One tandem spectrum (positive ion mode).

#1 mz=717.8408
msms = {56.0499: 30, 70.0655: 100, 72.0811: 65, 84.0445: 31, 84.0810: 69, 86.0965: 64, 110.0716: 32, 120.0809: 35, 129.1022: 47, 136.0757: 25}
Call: Small ions: 136.0757 C8H10NO+, 129.1022 C6H13N2O+, 120.0809 C8H10N+, 110.0716 C5H8N3+, 86.0965 C5H12N+, 84.0810 C5H10N+, 84.0445 C4H6NO+, 72.0811 C4H10N+, 70.0655 C4H8N+, 56.0499 C3H6N+. No confident formula. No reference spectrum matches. Observed at 3.9 min.

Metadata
Source: Mus musculus
Instrument: Q Exactive
Study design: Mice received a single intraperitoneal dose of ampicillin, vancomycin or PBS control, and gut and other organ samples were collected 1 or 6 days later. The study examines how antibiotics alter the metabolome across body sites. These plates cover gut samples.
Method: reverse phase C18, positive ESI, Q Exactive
Extract: methanol-water (1:1)
Material: ileum
Study: ABX 3D Mouse Plates 1-16
